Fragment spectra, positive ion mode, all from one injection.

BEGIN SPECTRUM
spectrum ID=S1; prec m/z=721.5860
721.5877 (1.000) [C39H82N2O7P+ precursor]
599.5014 (0.970)
575.5044 (0.147)
464.4462 (0.254) [C30H58NO2+]
429.3751 (0.374)
313.2714 (0.116)
264.2705 (0.223)
184.0724 (0.598) [C5H15NO4P+]
END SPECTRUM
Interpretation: Ion formula probably C39H82N2O7P+. This scan alone may not settle the call. Eluted at 5.5 min.

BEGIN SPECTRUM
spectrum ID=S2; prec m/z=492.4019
449.3422 (0.428)
391.2822 (0.562) [C24H39O4+ (loss of C6H15N)]
301.1432 (0.144)
279.1625 (0.140)
167.0335 (0.103) [C8H7O4+]
149.0228 (1.000) [C8H5O3+]
102.1281 (0.090) [C6H16N+]
END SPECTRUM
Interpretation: Ion formula probably C30H54NO4+. This scan alone may not settle the call. Eluted at 5.4 min.

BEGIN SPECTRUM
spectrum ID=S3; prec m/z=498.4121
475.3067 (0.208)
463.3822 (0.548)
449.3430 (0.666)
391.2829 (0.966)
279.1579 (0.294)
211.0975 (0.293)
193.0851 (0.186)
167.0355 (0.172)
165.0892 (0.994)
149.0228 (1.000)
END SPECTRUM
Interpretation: Ion formula probably C29H56NO5+. This scan alone may not settle the call. Much of the strong signal is not assigned to this ion. Eluted at 5.4 min.

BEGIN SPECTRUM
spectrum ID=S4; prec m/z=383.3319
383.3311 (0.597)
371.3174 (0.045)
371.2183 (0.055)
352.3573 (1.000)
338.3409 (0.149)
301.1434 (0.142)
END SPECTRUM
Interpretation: Ion formula probably C27H43O+. May be an in-source fragment. Much of the strong signal is not assigned to this ion. Eluted at 5.4 min.

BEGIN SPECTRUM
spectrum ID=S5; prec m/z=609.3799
568.3598 (0.065)
551.3276 (1.000) [C34H48O4P+ (loss of C2H6N2)]
495.2642 (0.507) [C30H40O4P+ (loss of C6H14N2)]
439.2017 (0.704) [C26H32O4P+ (loss of C10H22N2)]
383.1421 (0.247) [C22H24O4P+]
327.0779 (0.145)
59.0626 (0.056)
END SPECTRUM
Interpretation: Ion formula probably C36H54N2O4P+. This ion alone may not settle the call. Eluted at 5.6 min.

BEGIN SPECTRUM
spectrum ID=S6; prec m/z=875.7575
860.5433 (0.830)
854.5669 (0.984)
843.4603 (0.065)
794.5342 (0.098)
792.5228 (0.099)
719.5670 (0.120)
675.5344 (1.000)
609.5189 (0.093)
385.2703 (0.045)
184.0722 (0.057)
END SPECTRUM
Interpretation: A weak lead: PC O-42:1, C50H100NO7P, [M+NH4]+. Much of the strong signal is not assigned to this ion. Eluted at 5.5 min.

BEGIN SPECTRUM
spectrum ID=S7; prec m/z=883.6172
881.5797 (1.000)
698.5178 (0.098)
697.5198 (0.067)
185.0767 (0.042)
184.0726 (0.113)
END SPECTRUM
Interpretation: Likely formula C48H84NO10P ([M+NH4]+, ion C48H88N2O10P+). Much of the strong signal is not assigned to this ion. Eluted at 5.5 min.

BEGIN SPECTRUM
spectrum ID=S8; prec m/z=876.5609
876.5616 (0.219) [C45H83NO13P+ precursor]
859.5596 (0.382) [C45H82NO12P+•]
858.5752 (0.126)
599.5017 (1.000) [C39H67O4+]
313.2733 (0.053) [C19H37O3+]
END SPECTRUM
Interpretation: Ion formula probably C45H83NO13P+. Likely class: Glycerophospholipids. Eluted at 5.3 min.

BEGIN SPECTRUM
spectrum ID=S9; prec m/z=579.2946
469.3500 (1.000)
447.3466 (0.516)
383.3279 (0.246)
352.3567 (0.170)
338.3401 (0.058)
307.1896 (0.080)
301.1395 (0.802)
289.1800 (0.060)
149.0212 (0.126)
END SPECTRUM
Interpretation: The ion is C32H44NaO8+. This scan alone may not settle the call. Much of the strong signal is not assigned to this ion. Eluted at 5.4 min.

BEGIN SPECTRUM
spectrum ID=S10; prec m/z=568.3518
568.3558 (0.048) [C34H51NO4P+ precursor]
551.3281 (1.000) [C34H48O4P+ (loss of NH3)]
495.2662 (0.426) [C30H40O4P+ (loss of C4H11N)]
439.2020 (0.613) [C26H32O4P+ (loss of C8H19N)]
383.1404 (0.226) [C22H24O4P+ (loss of C12H27N)]
327.0759 (0.120)
END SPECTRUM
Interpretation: Likely formula C34H47O4P ([M+NH4]+, ion C34H51NO4P+). Eluted at 5.6 min.
Chance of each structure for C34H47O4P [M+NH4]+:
  bis(2,4-ditert-butylphenyl) phenyl phosphate, CC(C)(C)c1ccc(OP(=O)(Oc2ccccc2)Oc2ccc(C(C)(C)C)cc2C(C)(C)C)c(C(C)(C)C)c1 (0.22)
  CC(C)(C)c1ccc(OP(=O)(Oc2ccc(C(C)(C)C)cc2)Oc2ccc(C(C)(C)C)cc2C(C)(C)C)cc1 (in silico) (0.12)
  not listed (0.66)

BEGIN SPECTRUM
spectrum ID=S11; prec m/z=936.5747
936.5776 (1.000) [C54H83NO10P+ precursor]
878.5710 (0.206) [C52H81NO8P+ (loss of C2H2O2)]
870.5863 (0.046)
830.5695 (0.346)
751.5662 (0.976)
END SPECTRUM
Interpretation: Probably PS 48:12, C54H82NO10P, as [M+H]+. Eluted at 5.7 min.

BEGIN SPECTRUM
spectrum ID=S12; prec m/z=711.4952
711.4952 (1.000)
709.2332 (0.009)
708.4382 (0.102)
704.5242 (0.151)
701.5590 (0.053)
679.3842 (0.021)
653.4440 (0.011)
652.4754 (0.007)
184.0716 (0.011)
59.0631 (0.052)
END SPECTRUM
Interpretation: Ion formula probably C42H67N2O7+. This ion alone may not settle the call. Eluted at 5.3 min.

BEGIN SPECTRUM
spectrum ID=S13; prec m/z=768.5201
768.5148 (0.766) [C42H75NO9P+ precursor]
613.5183 (1.000) [C40H69O4+ (loss of C2H6NO5P)]
361.2727 (0.381) [C23H37O3+]
327.2883 (0.094) [C20H39O3+]
310.2720 (0.084)
END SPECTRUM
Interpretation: Ion formula probably C42H75NO9P+. Likely class: Glycerophospholipids. This scan alone may not settle the call. Eluted at 5.6 min.

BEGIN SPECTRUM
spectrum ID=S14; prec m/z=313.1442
205.0833 (0.187)
149.0230 (1.000) [C8H5O3+ (loss of C11H16O)]
121.0316 (0.041)
91.0554 (0.663)
65.0395 (0.047) [C5H5+]
59.0636 (0.064)
END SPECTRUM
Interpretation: Tentatively Benzyl butyl phthalate, CCCCOC(=O)c1ccccc1C(=O)OCc1ccccc1 or a related isomer (C19H20O4, [M+H]+). This scan alone may not settle the call. Eluted at 5.4 min.
Chance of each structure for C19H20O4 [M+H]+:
  Benzyl butyl phthalate, CCCCOC(=O)c1ccccc1C(=O)OCc1ccccc1 (0.42)
  not listed (0.58)

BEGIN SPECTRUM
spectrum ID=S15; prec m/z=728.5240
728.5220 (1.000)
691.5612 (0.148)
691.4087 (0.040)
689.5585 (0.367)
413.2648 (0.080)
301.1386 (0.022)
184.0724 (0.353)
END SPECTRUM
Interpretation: The ion is C40H75NO8P+. Eluted at 5.4 min.

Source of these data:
Species: Mus musculus
Run details: material: retinal tissue; genotype: Abca1/Abcg1 double knockout, cone specific; time: 1 year old
Study: Metabolomics Workbench ST000682 - GNPS - Retinal tissue knockout to study efflux of cholesterol (AGCA1/G1 double KO - TY and LysM cre) - part II
MassIVE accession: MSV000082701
